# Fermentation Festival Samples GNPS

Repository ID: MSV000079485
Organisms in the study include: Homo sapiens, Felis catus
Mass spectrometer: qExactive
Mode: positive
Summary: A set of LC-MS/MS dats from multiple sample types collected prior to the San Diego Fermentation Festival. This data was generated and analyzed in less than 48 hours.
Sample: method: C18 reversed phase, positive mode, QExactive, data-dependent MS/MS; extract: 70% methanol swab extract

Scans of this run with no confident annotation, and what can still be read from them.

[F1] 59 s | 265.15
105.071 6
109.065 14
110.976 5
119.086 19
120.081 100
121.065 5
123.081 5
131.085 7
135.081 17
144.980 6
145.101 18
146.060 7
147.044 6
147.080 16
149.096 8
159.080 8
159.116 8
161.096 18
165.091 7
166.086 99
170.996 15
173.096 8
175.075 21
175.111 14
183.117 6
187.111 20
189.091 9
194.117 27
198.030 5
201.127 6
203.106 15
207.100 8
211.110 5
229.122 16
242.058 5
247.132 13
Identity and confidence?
Low-mass fragments fit 120.081 C8H10N+. Commonly read as 120.081 (phenylalanine immonium), though other structures fit.

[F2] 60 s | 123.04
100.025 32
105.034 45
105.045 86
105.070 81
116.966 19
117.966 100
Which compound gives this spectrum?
Unassigned.

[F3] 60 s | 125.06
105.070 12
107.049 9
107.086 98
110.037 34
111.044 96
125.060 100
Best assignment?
Low-mass fragments fit 111.044 C6H7O2+, 107.049 C7H7O+.

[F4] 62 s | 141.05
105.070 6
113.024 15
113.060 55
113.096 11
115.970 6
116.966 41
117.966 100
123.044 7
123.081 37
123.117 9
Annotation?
No annotation.

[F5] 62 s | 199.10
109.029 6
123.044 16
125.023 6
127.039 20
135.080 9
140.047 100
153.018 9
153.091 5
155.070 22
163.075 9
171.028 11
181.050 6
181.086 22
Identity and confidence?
No annotation.

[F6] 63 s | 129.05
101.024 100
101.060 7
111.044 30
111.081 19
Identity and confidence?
Not annotated.

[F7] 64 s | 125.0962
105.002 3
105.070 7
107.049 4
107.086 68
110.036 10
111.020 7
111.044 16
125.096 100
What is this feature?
Low-mass fragments fit 107.086 C8H11+.

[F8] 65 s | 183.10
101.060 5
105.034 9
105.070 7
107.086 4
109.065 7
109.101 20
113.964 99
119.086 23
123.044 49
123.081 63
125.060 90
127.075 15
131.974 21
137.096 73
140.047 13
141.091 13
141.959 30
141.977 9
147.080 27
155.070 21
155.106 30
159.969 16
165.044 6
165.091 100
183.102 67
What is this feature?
Low-mass fragments fit 127.075 C7H11O2+, 125.060 C7H9O2+, 123.081 C8H11O+, 123.044 C7H7O2+, 119.086 C9H11+, 109.101 C8H13+, 109.065 C7H9O+, 105.070 C8H9+.

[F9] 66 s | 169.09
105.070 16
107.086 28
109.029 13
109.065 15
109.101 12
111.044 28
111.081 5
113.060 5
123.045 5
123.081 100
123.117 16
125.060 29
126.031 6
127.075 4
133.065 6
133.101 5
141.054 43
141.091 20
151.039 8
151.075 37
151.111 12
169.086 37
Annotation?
Low-mass fragments fit 123.117 C9H15+.

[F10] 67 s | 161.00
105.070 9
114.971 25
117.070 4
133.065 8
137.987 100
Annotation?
Reads as inorganic or metal-containing ion.

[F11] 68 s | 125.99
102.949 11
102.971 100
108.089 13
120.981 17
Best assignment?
Reads as inorganic or metal-containing ion.

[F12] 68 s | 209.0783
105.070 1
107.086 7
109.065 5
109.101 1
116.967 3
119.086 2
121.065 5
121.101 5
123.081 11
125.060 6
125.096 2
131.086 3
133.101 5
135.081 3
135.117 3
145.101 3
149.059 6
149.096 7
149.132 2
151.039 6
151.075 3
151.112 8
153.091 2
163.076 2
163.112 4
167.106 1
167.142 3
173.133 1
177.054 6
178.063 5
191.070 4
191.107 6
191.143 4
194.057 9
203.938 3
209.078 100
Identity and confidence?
Low-mass fragments fit 123.081 C8H11O+, 109.101 C8H13+, 109.065 C7H9O+, 107.086 C8H11+.

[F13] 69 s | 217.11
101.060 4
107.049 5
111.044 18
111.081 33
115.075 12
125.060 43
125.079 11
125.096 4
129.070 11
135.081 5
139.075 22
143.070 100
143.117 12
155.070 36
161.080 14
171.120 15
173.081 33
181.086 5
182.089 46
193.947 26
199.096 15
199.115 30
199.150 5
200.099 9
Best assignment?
Low-mass fragments fit 111.081 C7H11O+.

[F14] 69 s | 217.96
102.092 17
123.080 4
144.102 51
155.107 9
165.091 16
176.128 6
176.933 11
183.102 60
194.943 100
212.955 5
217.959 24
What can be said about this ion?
No annotation.

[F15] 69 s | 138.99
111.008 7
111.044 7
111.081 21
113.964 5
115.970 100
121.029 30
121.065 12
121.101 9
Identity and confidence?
Unknown.

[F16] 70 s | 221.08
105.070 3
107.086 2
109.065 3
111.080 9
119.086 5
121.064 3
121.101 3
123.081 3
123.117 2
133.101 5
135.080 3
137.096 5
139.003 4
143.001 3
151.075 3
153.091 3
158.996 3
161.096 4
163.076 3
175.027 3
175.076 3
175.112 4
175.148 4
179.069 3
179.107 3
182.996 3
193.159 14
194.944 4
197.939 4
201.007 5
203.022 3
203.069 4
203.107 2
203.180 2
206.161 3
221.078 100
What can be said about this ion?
Low-mass fragments fit 133.101 C10H13+, 123.081 C8H11O+, 121.101 C9H13+, 119.086 C9H11+, 111.080 C7H11O+, 109.065 C7H9O+, 107.086 C8H11+, 105.070 C8H9+.
